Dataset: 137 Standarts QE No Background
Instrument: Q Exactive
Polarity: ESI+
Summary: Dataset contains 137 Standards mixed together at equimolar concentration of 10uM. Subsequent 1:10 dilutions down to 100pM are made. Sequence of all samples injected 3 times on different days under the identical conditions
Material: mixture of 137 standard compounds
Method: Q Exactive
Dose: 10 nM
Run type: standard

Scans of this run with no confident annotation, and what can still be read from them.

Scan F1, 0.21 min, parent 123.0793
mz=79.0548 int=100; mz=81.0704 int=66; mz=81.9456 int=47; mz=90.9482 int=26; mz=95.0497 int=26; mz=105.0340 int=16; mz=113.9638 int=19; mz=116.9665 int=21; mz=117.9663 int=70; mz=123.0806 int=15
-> Low-mass fragments fit 81.0704 C6H9+, 79.0548 C6H7+.

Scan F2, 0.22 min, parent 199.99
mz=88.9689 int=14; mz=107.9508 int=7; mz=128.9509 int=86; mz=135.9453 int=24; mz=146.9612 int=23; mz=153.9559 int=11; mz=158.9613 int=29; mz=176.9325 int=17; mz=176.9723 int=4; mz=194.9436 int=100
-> Reads as inorganic or metal-containing ion.

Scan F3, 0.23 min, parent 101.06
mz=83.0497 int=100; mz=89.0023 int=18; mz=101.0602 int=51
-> No annotation.

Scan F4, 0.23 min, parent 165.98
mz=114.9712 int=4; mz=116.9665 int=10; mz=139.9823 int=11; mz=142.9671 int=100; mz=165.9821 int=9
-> Reads as inorganic or metal-containing ion.

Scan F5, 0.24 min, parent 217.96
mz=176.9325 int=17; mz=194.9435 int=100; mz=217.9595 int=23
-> Reads as inorganic or metal-containing ion.

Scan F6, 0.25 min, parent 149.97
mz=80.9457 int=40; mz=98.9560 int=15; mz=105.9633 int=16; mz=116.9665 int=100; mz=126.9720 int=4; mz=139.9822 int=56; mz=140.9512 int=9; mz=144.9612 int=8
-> Reads as inorganic or metal-containing ion.

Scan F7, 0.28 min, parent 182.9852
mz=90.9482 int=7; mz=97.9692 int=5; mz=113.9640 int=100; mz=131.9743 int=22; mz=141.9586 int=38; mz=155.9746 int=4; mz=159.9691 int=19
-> Reads as inorganic or metal-containing ion.

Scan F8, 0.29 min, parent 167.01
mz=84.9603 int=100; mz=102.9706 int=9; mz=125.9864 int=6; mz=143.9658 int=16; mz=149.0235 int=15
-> Reads as inorganic or metal-containing ion.
